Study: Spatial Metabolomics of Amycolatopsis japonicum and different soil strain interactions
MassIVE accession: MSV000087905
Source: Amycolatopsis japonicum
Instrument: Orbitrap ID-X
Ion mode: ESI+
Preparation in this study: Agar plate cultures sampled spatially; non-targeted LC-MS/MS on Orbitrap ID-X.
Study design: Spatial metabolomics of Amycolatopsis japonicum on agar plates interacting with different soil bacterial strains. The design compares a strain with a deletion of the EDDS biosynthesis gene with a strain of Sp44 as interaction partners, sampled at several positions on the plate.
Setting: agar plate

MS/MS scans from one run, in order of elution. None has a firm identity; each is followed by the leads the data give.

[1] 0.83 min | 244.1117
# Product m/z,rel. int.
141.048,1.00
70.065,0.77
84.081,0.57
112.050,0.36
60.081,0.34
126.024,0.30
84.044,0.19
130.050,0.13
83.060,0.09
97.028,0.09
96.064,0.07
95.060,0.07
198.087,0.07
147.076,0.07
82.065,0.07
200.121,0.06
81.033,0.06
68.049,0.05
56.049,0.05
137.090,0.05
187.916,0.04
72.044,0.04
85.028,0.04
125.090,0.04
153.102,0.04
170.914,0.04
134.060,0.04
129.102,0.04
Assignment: [M+H]+ of C10H17N3O2S; best candidate, uncertain: S-methyl-ergothioneine, CSc1ncc(CC(C(=O)[O-])[N+](C)(C)C)[nH]1.
Candidates for C10H17N3O2S [M+H]+, with the chance of each: S-methyl-ergothioneine, CSc1ncc(CC(C(=O)[O-])[N+](C)(C)C)[nH]1 0.57 | not listed 0.43
Assigned peaks: 56.049 = C3H6N+ | 60.081 = C3H10N+ | 68.049 = C4H6N+ | 70.065 = C4H8N+ | 72.044 = C3H6NO+ | 81.033 = C5H5O+ | 82.065 = C5H8N+ | 83.060 = C4H7N2+ | 84.044 = C4H6NO+ | 84.081 = C5H10N+ | 95.060 = C5H7N2+ | 97.028 = C5H5O2+ | 112.050 = C4H6N3O+ | 126.024 = C5H6N2S+• | 141.048 = C6H9N2S+ | 200.121 = C9H18N3S+

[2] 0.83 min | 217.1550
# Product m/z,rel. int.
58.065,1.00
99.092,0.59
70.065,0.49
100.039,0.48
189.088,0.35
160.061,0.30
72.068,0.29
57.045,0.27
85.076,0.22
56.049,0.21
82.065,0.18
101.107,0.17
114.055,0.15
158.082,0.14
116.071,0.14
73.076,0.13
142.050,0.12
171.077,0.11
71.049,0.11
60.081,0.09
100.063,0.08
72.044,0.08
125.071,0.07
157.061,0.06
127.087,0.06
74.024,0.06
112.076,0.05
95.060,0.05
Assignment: Ion C10H21N2O3+, likely [M+H]+ of C10H20N2O3; structure open. A better scan would help confirm this.
Assigned peaks: 56.049 = C3H6N+ | 57.045 = C2H5N2+ | 58.065 = C3H8N+ | 60.081 = C3H10N+ | 70.065 = C4H8N+ | 71.049 = C4H7O+ | 72.044 = C3H6NO+ | 73.076 = C3H9N2+ | 74.024 = C2H4NO2+ | 82.065 = C5H8N+ | 85.076 = C4H9N2+ | 95.060 = C5H7N2+ | 99.092 = C5H11N2+ | 100.039 = C4H6NO2+ | 101.107 = C5H13N2+ | 112.076 = C6H10NO+ | 114.055 = C5H8NO2+ | 116.071 = C5H10NO2+ | 127.087 = C6H11N2O+ | 158.082 = C7H12NO3+

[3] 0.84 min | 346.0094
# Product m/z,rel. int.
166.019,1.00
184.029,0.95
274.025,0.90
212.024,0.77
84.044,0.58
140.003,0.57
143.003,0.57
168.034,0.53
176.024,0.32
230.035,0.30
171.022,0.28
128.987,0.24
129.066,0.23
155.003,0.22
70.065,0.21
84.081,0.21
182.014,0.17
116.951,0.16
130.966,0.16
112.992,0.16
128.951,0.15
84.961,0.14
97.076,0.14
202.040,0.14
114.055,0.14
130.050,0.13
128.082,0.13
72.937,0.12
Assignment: Probably not a sample metabolite as such: iron adduct ion, FeC10H14N2O8+.

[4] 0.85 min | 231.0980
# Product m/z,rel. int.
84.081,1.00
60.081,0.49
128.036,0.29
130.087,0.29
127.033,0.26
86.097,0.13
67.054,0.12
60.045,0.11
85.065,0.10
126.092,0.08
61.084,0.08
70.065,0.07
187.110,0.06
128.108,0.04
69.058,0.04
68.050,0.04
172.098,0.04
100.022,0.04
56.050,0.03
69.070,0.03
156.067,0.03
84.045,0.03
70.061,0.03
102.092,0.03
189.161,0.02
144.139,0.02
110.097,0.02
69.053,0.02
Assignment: Ion C9H15N2O5+, likely [M+H]+ of C9H14N2O5; structure open. A better scan would help confirm this.
Candidates for C9H14N2O5 [M+H]+, with the chance of each: Aspartyl-proline, NC(CC(=O)O)C(=O)N1CCCC1C(=O)O 0.15 | not listed 0.85
Assigned peaks: 60.045 = C2H6NO+ | 60.081 = C3H10N+ | 67.054 = C5H7+ | 68.050 = C4H6N+ | 70.065 = C4H8N+ | 84.081 = C5H10N+ | 85.065 = C5H9O+ | 86.097 = C5H12N+

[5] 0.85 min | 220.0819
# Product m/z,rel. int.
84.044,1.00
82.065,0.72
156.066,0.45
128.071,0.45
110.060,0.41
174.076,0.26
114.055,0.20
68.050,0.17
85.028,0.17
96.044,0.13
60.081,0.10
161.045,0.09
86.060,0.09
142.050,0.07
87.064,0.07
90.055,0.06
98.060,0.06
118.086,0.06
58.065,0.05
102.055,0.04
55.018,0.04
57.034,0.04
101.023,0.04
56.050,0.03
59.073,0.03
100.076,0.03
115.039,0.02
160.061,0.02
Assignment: [M+H]+ of C8H13NO6; best candidate, uncertain: 2-(1-carboxyethylamino)pentanedioic acid, CC(NC(CCC(=O)O)C(=O)O)C(=O)O.
Candidates for C8H13NO6 [M+H]+, with the chance of each: 2-(1-carboxyethylamino)pentanedioic acid, CC(NC(CCC(=O)O)C(=O)O)C(=O)O 0.55 | not listed 0.45
Assigned peaks: 55.018 = C3H3O+ | 58.065 = C3H8N+ | 60.081 = C3H10N+ | 68.050 = C4H6N+ | 82.065 = C5H8N+ | 84.044 = C4H6NO+ | 85.028 = C4H5O2+ | 86.060 = C4H8NO+ | 90.055 = C3H8NO2+ | 96.044 = C5H6NO+ | 98.060 = C5H8NO+ | 102.055 = C4H8NO2+ | 110.060 = C6H8NO+ | 114.055 = C5H8NO2+ | 118.086 = C5H12NO2+ | 128.071 = C6H10NO2+ | 142.050 = C6H8NO3+ | 156.066 = C7H10NO3+ | 161.045 = C6H9O5+ | 174.076 = C7H12NO4+

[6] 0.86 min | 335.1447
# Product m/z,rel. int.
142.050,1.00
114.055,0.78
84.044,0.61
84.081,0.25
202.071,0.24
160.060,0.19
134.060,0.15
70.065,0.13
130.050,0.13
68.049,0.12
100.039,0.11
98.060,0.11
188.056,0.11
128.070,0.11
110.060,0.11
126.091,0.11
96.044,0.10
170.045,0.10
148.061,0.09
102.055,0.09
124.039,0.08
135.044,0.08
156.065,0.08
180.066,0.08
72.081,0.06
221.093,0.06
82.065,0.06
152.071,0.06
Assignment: Ion C13H23N2O8+, likely [M+H]+ of C13H22N2O8; structure open.
Candidates for C13H22N2O8 [M+H]+, with the chance of each: 5,7-Di-N-acetyl-legionaminic acid, CC(=O)NC(C(C)O)C1OC(O)(C(=O)O)CC(O)C1NC(C)=O 0.16 | not listed 0.84
Assigned peaks: 68.049 = C4H6N+ | 70.065 = C4H8N+ | 72.081 = C4H10N+ | 82.065 = C5H8N+ | 84.044 = C4H6NO+ | 84.081 = C5H10N+ | 96.044 = C5H6NO+ | 98.060 = C5H8NO+ | 100.039 = C4H6NO2+ | 102.055 = C4H8NO2+ | 110.060 = C6H8NO+ | 114.055 = C5H8NO2+ | 124.039 = C6H6NO2+ | 126.091 = C7H12NO+ | 128.070 = C6H10NO2+ | 130.050 = C5H8NO3+ | 134.060 = C8H8NO+ | 135.044 = C8H7O2+ | 142.050 = C6H8NO3+ | 148.061 = C5H10NO4+ | 152.071 = C8H10NO2+ | 156.065 = C7H10NO3+ | 160.060 = C6H10NO4+ | 170.045 = C7H8NO4+ | 180.066 = C9H10NO3+ | 188.056 = C7H10NO5+ | 202.071 = C8H12NO5+ | 221.093 = C11H13N2O3+

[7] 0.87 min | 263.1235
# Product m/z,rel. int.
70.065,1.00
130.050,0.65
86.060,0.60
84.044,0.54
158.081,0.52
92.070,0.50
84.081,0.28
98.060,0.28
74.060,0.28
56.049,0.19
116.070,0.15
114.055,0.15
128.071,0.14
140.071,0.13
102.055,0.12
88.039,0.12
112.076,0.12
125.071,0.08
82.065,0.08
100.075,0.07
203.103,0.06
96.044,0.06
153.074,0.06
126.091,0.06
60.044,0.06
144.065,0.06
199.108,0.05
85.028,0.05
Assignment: Ion C10H19N2O6+, likely [M+H]+ of C10H18N2O6; structure open. Likely class: Carboxylic acids and derivatives.
Candidates for C10H18N2O6 [M+H]+, with the chance of each: ornaline, NCCCC(NC(CCC(=O)O)C(=O)O)C(=O)O 0.35 | not listed 0.65
Assigned peaks: 56.049 = C3H6N+ | 60.044 = C2H6NO+ | 70.065 = C4H8N+ | 74.060 = C3H8NO+ | 82.065 = C5H8N+ | 84.044 = C4H6NO+ | 84.081 = C5H10N+ | 85.028 = C4H5O2+ | 86.060 = C4H8NO+ | 88.039 = C3H6NO2+ | 92.070 = C3H10NO2+ | 96.044 = C5H6NO+ | 98.060 = C5H8NO+ | 100.075 = C5H10NO+ | 102.055 = C4H8NO2+ | 112.076 = C6H10NO+ | 114.055 = C5H8NO2+ | 116.070 = C5H10NO2+ | 125.071 = C6H9N2O+ | 126.091 = C7H12NO+ | 128.071 = C6H10NO2+ | 130.050 = C5H8NO3+ | 140.071 = C7H10NO2+ | 144.065 = C6H10NO3+ | 158.081 = C7H12NO3+ | 203.103 = C8H15N2O4+

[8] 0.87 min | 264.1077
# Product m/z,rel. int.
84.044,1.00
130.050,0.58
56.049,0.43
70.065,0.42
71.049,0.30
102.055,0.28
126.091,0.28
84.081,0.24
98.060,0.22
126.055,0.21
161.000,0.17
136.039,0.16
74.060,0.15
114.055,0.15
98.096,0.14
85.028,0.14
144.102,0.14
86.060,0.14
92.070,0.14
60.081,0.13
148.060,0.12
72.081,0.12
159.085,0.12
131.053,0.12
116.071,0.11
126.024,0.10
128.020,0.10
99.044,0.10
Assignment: Tentative composition C10H18NO7+.
Assigned peaks: 56.049 = C3H6N+ | 60.081 = C3H10N+ | 70.065 = C4H8N+ | 71.049 = C4H7O+ | 72.081 = C4H10N+ | 74.060 = C3H8NO+ | 84.044 = C4H6NO+ | 84.081 = C5H10N+ | 85.028 = C4H5O2+ | 86.060 = C4H8NO+ | 92.070 = C3H10NO2+ | 98.060 = C5H8NO+ | 98.096 = C6H12N+ | 99.044 = C5H7O2+ | 102.055 = C4H8NO2+ | 114.055 = C5H8NO2+ | 116.071 = C5H10NO2+ | 126.055 = C6H8NO2+ | 126.091 = C7H12NO+ | 130.050 = C5H8NO3+ | 136.039 = C7H6NO2+ | 144.102 = C7H14NO2+ | 148.060 = C5H10NO4+
